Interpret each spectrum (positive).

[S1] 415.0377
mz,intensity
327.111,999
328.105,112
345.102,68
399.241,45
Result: Reads as inorganic or metal-containing ion. A better scan would help confirm this. Confidence 0.77. Retention time: 3370 s.

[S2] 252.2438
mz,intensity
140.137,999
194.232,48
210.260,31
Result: Composition C15H30N3+; not identified further. A better scan would help confirm this. Some main peaks are unassigned, so the spectrum may be mixed. Retention time: 3479 s.

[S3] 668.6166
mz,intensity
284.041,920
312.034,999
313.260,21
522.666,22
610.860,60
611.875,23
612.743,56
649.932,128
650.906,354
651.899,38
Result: Composition C41H82NO5+; not identified further. A better scan would help confirm this. Some main peaks are unassigned, so the spectrum may be mixed. Retention time: 3538 s.

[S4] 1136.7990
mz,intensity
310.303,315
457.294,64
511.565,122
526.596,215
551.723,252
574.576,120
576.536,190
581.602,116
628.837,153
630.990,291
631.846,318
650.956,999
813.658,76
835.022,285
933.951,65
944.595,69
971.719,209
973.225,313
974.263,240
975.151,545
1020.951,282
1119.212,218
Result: Tentative composition C60H114NO18+. Some main peaks are unassigned, so the spectrum may be mixed. Retention time: 3648 s.

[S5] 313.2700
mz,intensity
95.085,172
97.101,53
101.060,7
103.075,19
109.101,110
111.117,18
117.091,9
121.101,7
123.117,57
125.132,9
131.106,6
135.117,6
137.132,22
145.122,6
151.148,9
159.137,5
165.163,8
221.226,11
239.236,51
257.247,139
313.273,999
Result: Tentatively the lipid MG 16:0 (C19H38O4, [M+H-H2O]+). A better scan would help confirm this. Confidence 0.51. Retention time: 3699 s.
Assigned peaks: 313.273 C19H37O3+ precursor; 257.247 C16H33O2+ (C3H4O lost); 239.236 C16H31O+ (C3H6O2 lost); 221.226 C16H29+ (C3H8O3 lost); 165.163 C12H21+; 151.148 C11H19+; 137.132 C10H17+; 125.132 C9H17+; 123.117 C9H15+; 121.101 C9H13+; 117.091 C6H13O2+; 111.117 C8H15+; 109.101 C8H13+; 103.075 C5H11O2+; 101.060 C5H9O2+; 97.101 C7H13+; 95.085 C7H11+

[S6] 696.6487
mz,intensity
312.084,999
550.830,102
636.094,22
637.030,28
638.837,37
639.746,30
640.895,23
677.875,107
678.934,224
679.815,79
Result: Tentative composition C43H86NO5+. Retention time: 3726 s.

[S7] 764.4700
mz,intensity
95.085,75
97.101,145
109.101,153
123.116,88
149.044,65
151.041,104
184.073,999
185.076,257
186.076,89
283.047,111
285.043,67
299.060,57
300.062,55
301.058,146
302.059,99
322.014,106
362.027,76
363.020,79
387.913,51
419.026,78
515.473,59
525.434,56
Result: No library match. No formula scored well. By mass alone: 123.116 C9H15+, 109.101 C8H13+, 97.101 C7H13+, 95.085 C7H11+. Retention time: 3844 s.

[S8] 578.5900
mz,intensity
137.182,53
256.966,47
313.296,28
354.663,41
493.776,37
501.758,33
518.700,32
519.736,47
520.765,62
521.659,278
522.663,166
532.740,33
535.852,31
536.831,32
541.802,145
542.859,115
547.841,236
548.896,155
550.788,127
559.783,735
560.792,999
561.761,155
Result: Tentative composition C39H77O2+. What was isolated is the M+1 isotope of that ion. Retention time: 3890 s.

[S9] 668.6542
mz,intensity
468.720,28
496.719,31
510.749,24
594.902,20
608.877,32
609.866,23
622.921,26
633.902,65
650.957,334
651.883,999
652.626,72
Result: Composition C42H86NO4+; not identified further. A better scan would help confirm this. Some main peaks are unassigned, so the spectrum may be mixed. Retention time: 3903 s.

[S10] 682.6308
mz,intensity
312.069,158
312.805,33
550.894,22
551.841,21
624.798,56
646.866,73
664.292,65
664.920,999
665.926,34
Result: Composition C42H84NO5+; not identified further. A better scan would help confirm this. Retention time: 3951 s.

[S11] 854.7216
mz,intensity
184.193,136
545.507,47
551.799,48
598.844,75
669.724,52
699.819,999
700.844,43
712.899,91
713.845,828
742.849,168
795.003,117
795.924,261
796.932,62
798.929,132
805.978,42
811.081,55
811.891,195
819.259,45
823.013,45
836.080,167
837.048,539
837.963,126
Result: Tentative composition C54H96NO6+. Some main peaks are unassigned, so the spectrum may be mixed. Retention time: 3977 s.

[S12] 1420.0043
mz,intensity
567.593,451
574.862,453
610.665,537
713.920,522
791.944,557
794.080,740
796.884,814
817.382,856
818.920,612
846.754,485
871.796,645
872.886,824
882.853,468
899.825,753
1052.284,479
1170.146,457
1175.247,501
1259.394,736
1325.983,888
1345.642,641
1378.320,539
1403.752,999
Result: Tentative composition C77H146NO17P2+. What was isolated is the M+1 isotope of that ion. Retention time: 4043 s.

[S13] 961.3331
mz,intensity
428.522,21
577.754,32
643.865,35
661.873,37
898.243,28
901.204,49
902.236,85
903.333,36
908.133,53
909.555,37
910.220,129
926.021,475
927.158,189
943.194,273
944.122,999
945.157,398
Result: Tentative composition C41H57N2O24+. This ion alone may not settle the call. Some main peaks are unassigned, so the spectrum may be mixed. Retention time: 4064 s.

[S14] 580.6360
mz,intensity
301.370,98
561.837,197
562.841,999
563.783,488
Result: Composition C39H82NO+; not identified further. A better scan would help confirm this. Retention time: 4089 s.

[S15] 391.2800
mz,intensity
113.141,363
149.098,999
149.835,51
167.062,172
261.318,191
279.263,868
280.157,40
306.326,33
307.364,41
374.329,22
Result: Tentative composition C24H39O4+. Some main peaks are unassigned, so the spectrum may be mixed. Retention time: 4119 s.

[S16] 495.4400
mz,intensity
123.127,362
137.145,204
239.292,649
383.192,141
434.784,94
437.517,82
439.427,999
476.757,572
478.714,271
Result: Composition C31H59O4+; not identified further. A better scan would help confirm this. Retention time: 4132 s.

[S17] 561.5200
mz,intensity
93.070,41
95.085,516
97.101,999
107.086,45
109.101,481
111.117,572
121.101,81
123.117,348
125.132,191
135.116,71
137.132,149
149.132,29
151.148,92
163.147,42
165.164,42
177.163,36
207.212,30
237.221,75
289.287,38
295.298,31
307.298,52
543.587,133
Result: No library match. Formula candidates: C37H69O3+, score 0.54. Assuming C37H69O3+: fragment formulas: 307.298 C21H39O+, 237.221 C16H29O+, 165.164 C12H21+, 163.147 C12H19+, 151.148 C11H19+, 137.132 C10H17+, 135.116 C10H15+, 125.132 C9H17+, 123.117 C9H15+, 121.101 C9H13+, 111.117 C8H15+, 109.101 C8H13+, 107.086 C8H11+, 97.101 C7H13+, 95.085 C7H11+, 93.070 C7H9+. Retention time: 4323 s.

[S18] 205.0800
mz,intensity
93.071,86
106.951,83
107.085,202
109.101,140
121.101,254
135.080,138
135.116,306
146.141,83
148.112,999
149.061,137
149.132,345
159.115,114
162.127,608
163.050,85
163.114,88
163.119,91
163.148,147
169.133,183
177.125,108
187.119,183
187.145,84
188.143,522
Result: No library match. No formula scored well. By mass alone: 93.071 C7H9+. Retention time: 4378 s.

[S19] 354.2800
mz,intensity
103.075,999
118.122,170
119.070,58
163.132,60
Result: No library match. No formula scored well. By mass alone: 163.132 C8H19O3+, 119.070 C5H11O3+, 118.122 C6H16NO+. Retention time: 4636 s.

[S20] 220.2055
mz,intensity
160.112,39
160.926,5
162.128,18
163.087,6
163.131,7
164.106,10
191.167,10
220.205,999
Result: Tentative composition C15H26N+. Retention time: 4661 s.

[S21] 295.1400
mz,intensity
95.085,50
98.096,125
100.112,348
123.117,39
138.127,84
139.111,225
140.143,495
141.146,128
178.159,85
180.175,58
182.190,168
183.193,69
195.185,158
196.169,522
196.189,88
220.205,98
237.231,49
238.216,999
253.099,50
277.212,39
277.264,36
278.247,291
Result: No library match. No formula scored well. By mass alone: 140.143 C9H18N+, 138.127 C9H16N+, 100.112 C6H14N+, 98.096 C6H12N+, 95.085 C7H11+. Retention time: 4661 s.

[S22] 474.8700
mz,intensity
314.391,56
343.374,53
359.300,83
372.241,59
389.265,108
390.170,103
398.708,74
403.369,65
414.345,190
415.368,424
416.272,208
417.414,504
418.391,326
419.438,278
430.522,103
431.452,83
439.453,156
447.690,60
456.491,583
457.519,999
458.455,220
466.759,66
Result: Reads as inorganic or metal-containing ion. A better scan would help confirm this. Confidence 0.78. Retention time: 4790 s.

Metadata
Species: Homo sapiens
Acquired on: LTQ Orbitrap Velos
Sample: time: 12 h; material: primary human airway epithelial cells; method: lipidomics LC-MS/MS positive mode, HSS T3 column, LTQ Orbitrap Velos; treatment: icMERS-CoV infection
Project: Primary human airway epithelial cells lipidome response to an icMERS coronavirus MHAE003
